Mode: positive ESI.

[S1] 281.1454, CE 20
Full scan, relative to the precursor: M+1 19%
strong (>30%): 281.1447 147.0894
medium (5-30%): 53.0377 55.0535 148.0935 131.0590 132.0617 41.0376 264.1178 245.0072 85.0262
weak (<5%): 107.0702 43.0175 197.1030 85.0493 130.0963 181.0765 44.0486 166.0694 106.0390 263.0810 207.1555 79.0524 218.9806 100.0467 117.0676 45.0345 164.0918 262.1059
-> Low-mass fragments fit 55.0535 C4H7+, 43.0175 C2H3O+, 41.0376 C3H5+. tR 5.8 min.

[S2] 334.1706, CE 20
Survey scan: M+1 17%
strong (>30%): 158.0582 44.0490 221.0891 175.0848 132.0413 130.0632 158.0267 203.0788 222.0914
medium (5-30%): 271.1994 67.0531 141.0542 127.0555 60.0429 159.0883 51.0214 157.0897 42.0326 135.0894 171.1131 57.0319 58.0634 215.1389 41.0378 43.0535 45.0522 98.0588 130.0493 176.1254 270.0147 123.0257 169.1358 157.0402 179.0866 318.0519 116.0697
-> Low-mass fragments fit 116.0697 C5H10NO2+, 60.0429 C2H6NO+, 58.0634 C3H8N+, 57.0319 C3H5O+, 44.0490 C2H6N+, 43.0535 C3H7+, 42.0326 C2H4N+, 41.0378 C3H5+. tR 5.8 min.

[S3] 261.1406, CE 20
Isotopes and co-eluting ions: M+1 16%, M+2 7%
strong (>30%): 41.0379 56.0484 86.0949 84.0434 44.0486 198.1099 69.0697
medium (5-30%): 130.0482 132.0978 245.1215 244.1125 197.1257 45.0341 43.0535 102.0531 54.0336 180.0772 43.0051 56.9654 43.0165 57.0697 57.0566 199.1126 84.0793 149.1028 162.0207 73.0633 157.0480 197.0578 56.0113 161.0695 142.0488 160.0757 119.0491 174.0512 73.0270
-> [M+H]+ of C11H20N2O5; probably gamma-Glutamylleucine, CC(C)CC(NC(=O)CCC(N)C(=O)O)C(=O)O or a near isomer. This scan alone may not settle the call. tR 5.9 min.
Peak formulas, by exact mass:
  41.0379 C3H5+
  43.0165 C2H3O+
  43.0535 C3H7+
  44.0486 C2H6N+
  45.0341 C2H5O+
  54.0336 C3H4N+
  56.0113 C2H2NO+
  56.0484 C3H6N+
  57.0697 C4H9+
  69.0697 C5H9+ loss of C6H12N2O5
  73.0270 C3H5O2+ loss of C8H16N2O3
  73.0633 C4H9O+ loss of C7H12N2O4
  84.0434 C4H6NO+ loss of C7H15NO4
  84.0793 C5H10N+ loss of C6H11NO5
  86.0949 C5H12N+ loss of C6H9NO5
  102.0531 C4H8NO2+ loss of C7H13NO3
  119.0491 C8H7O+ loss of C3H14N2O4
  130.0482 C5H8NO3+ loss of C6H13NO2
  142.0488 C6H8NO3+ loss of C5H13NO2
  157.0480 C7H9O4+ loss of C4H12N2O
  160.0757 C10H10NO+ loss of CH11NO4
  161.0695 C9H9N2O+ loss of C2H12O4
  197.1257 C10H17N2O2+ loss of CH2O2 + H2O
  198.1099 C10H16NO3+ loss of CH5NO2
Structure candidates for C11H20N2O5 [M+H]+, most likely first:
  gamma-Glutamylleucine, CC(C)CC(NC(=O)CCC(N)C(=O)O)C(=O)O (39%)
  gamma-Glu-Ile, CCC(C)C(NC(=O)CCC(N)C(=O)O)C(=O)O (4%)
  CC(C)CC(NC(CCC(N)=O)C(=O)O)C(=O)O (3%)
  not listed (54%)

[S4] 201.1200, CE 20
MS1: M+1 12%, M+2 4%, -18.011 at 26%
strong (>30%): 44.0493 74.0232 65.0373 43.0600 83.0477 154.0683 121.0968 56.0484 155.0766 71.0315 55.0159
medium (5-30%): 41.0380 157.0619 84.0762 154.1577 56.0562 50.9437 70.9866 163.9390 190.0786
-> Ion formula probably C9H17N2O3+. This scan alone may not settle the call. tR 5.9 min.
Peak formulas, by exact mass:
  41.0380 C3H5+ loss of C6H12N2O3
  44.0493 C2H6N+ loss of C7H11NO3
  55.0159 C3H3O+ loss of C6H14N2O2
  56.0484 C3H6N+ loss of C6H11NO3
  65.0373 C5H5+ loss of C4H12N2O3
  74.0232 C2H4NO2+ loss of C7H13NO
  83.0477 C5H7O+ loss of C4H10N2O2
  121.0968 C4H13N2O2+ loss of C5H4O

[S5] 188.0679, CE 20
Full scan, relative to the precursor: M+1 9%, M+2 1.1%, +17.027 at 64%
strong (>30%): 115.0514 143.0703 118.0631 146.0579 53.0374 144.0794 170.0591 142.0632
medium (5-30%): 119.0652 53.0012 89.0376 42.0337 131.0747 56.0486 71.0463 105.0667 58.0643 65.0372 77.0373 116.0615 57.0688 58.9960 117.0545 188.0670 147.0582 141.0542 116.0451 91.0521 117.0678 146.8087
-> Ion formula probably C11H10NO2+. tR 5.9 min.
Peak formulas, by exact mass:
  42.0337 C2H4N+ loss of C9H6O2
  53.0012 C3HO+ loss of C8H9NO
  53.0374 C4H5+ loss of C7H5NO2
  56.0486 C3H6N+ loss of C8H4O2
  65.0372 C5H5+ loss of C6H5NO2
  77.0373 C6H5+ loss of C5H5NO2
  89.0376 C7H5+ loss of C4H5NO2
  91.0521 C7H7+ loss of C4H3NO2
  117.0678 C9H9+ loss of C2HNO2
  118.0631 C8H8N+ loss of C3H2O2
  142.0632 C10H8N+ loss of CH2O2
  144.0794 C10H10N+ loss of CO2
  146.0579 C9H8NO+ loss of C2H2O
  170.0591 C11H8NO+ loss of H2O

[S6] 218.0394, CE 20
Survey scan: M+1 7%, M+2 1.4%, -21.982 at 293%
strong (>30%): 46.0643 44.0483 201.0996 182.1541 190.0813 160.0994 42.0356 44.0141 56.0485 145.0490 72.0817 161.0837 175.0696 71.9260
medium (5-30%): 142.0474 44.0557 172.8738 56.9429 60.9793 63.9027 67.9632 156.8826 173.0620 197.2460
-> The ion is C9H9NNaO4+. Another ion of the same compound would help confirm this. Some main peaks are unassigned, so the spectrum may be mixed. tR 5.9 min.

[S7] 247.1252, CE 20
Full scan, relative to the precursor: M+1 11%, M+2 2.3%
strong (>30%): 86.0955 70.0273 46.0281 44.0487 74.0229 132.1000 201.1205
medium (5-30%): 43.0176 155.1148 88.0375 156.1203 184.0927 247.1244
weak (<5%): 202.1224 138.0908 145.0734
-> C10H19N2O5+; most likely C10H18N2O5 as [M+H]+. No structure assigned. This scan alone may not settle the call. tR 5.9 min.
Peak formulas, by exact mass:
  43.0176 C2H3O+
  44.0487 C2H6N+
  46.0281 CH4NO+
  70.0273 C3H4NO+ loss of C7H15NO4
  74.0229 C2H4NO2+ loss of C8H15NO3
  86.0955 C5H12N+ loss of C5H7NO5
  88.0375 C3H6NO2+ loss of C7H13NO3
  132.1000 C6H14NO2+ loss of C4H5NO3
  138.0908 C8H12NO+ loss of C2H7NO4
  201.1205 C9H17N2O3+ loss of CH2O2
Structure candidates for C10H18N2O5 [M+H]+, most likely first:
  beta-Aspartylleucine, CC(C)CC(NC(=O)CC(N)C(=O)O)C(=O)O (32%)
  not listed (68%)

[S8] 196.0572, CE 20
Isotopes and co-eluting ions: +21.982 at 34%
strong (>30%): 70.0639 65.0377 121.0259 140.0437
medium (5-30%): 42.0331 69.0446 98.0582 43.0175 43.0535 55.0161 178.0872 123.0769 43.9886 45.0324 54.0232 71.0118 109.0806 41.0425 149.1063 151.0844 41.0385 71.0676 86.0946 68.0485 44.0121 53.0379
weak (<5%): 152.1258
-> C9H10NO4+; most likely C9H9NO4 as [M+H]+. No structure assigned. tR 5.9 min.
Peak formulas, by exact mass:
  41.0385 C3H5+ loss of C6H5NO4
  42.0331 C2H4N+ loss of C7H6O4
  43.0175 C2H3O+ loss of C7H7NO3
  43.0535 C3H7+ loss of C6H3NO4
  44.0121 CH2NO+ loss of C8H8O3
  45.0324 C2H5O+ loss of C7H5NO3
  53.0379 C4H5+ loss of C5H5NO4
  55.0161 C3H3O+ loss of C6H7NO3
  65.0377 C5H5+ loss of C4H5NO4
  68.0485 C4H6N+ loss of C5H4O4
  71.0118 C3H3O2+ loss of C6H7NO2
  98.0582 C5H8NO+ loss of C4H2O3
  121.0259 C7H5O2+ loss of C2H5NO2
Structure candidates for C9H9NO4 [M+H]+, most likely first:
  Salicyluric acid, O=C(O)CNC(=O)c1ccccc1O (9%)
  2-(methylcarbamoyloxy)benzoic acid, CNC(=O)Oc1ccccc1C(=O)O (7%)
  not listed (84%)

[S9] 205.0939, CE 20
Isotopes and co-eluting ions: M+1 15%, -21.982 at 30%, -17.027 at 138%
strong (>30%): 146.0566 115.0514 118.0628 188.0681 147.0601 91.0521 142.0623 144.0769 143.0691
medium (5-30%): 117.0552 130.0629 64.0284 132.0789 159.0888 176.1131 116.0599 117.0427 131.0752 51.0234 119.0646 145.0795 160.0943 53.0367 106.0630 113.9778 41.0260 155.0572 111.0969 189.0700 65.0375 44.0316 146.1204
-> Likely Tryptophan, NC(Cc1c[nH]c2ccccc12)C(=O)O (C11H12N2O2, [M+H]+). Likely class: Indoles and derivatives. tR 5.9 min.
Peak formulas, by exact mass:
  51.0234 C4H3+ loss of C7H10N2O2
  53.0367 C4H5+ loss of C7H8N2O2
  65.0375 C5H5+ loss of C6H8N2O2
  91.0521 C7H7+ loss of C4H6N2O2
  106.0630 C7H8N+ loss of C4H5NO2
  115.0514 C4H7N2O2+ loss of C7H6
  117.0427 C7H5N2+ loss of C4H8O2
  118.0628 C8H8N+ loss of C3H5NO2
  130.0629 C9H8N+ indolylmethyl (quinolinium)
  132.0789 C9H10N+ loss of C2H3NO2
  188.0681 C11H10NO2+ loss of NH3
Structure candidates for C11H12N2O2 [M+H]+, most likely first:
  Tryptophan, NC(Cc1c[nH]c2ccccc12)C(=O)O (80%)
  not listed (20%)

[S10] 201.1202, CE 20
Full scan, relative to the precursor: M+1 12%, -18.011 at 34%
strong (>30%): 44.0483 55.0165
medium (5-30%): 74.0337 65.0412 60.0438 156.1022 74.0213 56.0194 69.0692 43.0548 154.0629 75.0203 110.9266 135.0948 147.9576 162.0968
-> Ion formula probably C9H17N2O3+. This scan alone may not settle the call. tR 5.9 min.
Peak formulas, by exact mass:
  43.0548 C3H7+ loss of C6H10N2O3
  44.0483 C2H6N+ loss of C7H11NO3
  55.0165 C3H3O+ loss of C6H14N2O2
  60.0438 C2H6NO+ loss of C7H11NO2
  69.0692 C5H9+ loss of C4H8N2O3
  156.1022 C8H14NO2+ loss of CH3NO

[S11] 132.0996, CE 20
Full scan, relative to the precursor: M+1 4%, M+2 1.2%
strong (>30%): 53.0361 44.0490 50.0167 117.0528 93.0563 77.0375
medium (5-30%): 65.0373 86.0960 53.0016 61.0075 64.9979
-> The ion is C6H14NO2+. This scan alone may not settle the call. tR 5.9 min.

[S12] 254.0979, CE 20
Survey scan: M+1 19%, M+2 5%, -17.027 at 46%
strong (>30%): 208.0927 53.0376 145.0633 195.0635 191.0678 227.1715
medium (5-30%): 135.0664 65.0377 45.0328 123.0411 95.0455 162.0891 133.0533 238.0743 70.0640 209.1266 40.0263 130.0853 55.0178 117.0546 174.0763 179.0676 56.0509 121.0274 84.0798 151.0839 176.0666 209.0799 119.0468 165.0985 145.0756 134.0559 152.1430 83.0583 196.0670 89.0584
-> Ion formula probably C12H16NO5+. This scan alone may not settle the call. tR 5.9 min.
Peak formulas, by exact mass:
  45.0328 C2H5O+
  53.0376 C4H5+
  55.0178 C3H3O+ loss of C9H13NO4
  56.0509 C3H6N+ loss of C9H10O5
  65.0377 C5H5+ loss of C7H11NO5
  70.0640 C4H8N+ loss of C8H8O5
  84.0798 C5H10N+ loss of C7H6O5
  89.0584 C4H9O2+ loss of C8H7NO3
  117.0546 C5H9O3+ loss of C7H7NO2
  119.0468 C8H7O+ loss of C4H9NO4
  121.0274 C7H5O2+ loss of C5H11NO3
  130.0853 C6H12NO2+ loss of C6H4O3
  145.0633 C10H9O+ loss of C2H7NO4
  162.0891 C10H12NO+ loss of C2H4O4
  174.0763 C7H12NO4+ loss of C5H4O
  179.0676 C10H11O3+ loss of C2H5NO2
  191.0678 C11H11O3+ loss of CH5NO2
  195.0635 C10H11O4+ loss of C2H5NO
  209.0799 C11H13O4+ loss of CH3NO

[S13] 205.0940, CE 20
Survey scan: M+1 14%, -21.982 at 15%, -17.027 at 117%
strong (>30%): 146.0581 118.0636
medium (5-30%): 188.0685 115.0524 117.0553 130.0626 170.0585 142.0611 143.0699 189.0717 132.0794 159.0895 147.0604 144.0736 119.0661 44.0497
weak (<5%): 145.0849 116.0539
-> [M+H]+ of C11H12N2O2; best candidate, uncertain: Tryptophan, NC(Cc1c[nH]c2ccccc12)C(=O)O. Likely class: Indoles and derivatives. This scan alone may not settle the call. tR 5.9 min.
Peak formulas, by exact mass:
  44.0497 C2H6N+ loss of C9H7NO2
  115.0524 C9H7+ loss of C2H6N2O2
  118.0636 C8H8N+ loss of C3H5NO2
  130.0626 C9H8N+ loss of C2H5NO2
  132.0794 C9H10N+ loss of C2H3NO2
  146.0581 C9H8NO+ loss of C2H5NO
  159.0895 C10H11N2+ loss of CH2O2
  170.0585 C11H8NO+ loss of H2O + NH3
  188.0685 C11H10NO2+ loss of NH3
Structure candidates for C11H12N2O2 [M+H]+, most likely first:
  Tryptophan, NC(Cc1c[nH]c2ccccc12)C(=O)O (67%)
  not listed (33%)

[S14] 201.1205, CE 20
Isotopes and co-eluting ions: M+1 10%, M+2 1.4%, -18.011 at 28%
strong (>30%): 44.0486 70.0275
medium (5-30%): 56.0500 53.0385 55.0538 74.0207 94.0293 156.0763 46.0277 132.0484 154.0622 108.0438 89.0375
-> Ion formula probably C9H17N2O3+. This scan alone may not settle the call. tR 5.9 min.
Peak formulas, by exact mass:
  44.0486 C2H6N+ loss of C7H11NO3
  46.0277 CH4NO+ loss of C8H13NO2
  53.0385 C4H5+ loss of C5H12N2O3
  55.0538 C4H7+ loss of C5H10N2O3
  56.0500 C3H6N+ loss of C6H11NO3
  70.0275 C3H4NO+ loss of C6H13NO2
  89.0375 C7H5+ loss of C2H12N2O3
  94.0293 C5H4NO+ loss of C4H13NO2
  108.0438 C6H6NO+ loss of C3H11NO2

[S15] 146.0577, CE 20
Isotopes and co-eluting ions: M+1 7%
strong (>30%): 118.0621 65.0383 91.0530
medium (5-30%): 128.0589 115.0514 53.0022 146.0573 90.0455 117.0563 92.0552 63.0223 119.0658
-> The ion is C9H8NO+. Possibly formed in the source. tR 5.9 min.

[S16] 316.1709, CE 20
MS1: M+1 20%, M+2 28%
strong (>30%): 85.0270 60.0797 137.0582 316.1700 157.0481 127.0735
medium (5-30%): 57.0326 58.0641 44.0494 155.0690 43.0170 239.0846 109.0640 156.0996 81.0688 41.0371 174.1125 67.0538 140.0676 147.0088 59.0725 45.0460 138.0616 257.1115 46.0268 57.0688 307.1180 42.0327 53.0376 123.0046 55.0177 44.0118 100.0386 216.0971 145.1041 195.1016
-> Ion formula probably C15H26NO6+. Likely class: Fatty Acyls. tR 5.9 min.
Peak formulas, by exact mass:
  41.0371 C3H5+
  42.0327 C2H4N+
  43.0170 C2H3O+
  44.0118 CH2NO+
  44.0494 C2H6N+
  46.0268 CH4NO+
  53.0376 C4H5+
  55.0177 C3H3O+
  57.0326 C3H5O+
  57.0688 C4H9+
  58.0641 C3H8N+
  60.0797 C3H10N+
  67.0538 C5H7+
  81.0688 C6H9+
  85.0270 C4H5O2+
  100.0386 C4H6NO2+
  109.0640 C7H9O+
  127.0735 C7H11O2+ loss of C8H15NO4
  137.0582 C8H9O2+ loss of C7H17NO4
  155.0690 C8H11O3+ loss of C7H15NO3
  156.0996 C8H14NO2+ loss of C7H12O4
  157.0481 C7H9O4+ loss of C8H17NO2
  174.1125 C8H16NO3+ loss of C7H10O3
  195.1016 C11H15O3+ loss of C4H11NO3

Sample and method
Organism or sample type: Homo sapiens
MS platform: Bruker TIMS tof MS
Material: urine
Extract: untreated raw urine
Sample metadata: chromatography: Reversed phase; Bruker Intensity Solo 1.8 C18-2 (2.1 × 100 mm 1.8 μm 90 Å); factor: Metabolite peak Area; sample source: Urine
Data set: Evaluation of FASP protocol for a mass spectrometry based multiomics analysis of urine sample
Accession: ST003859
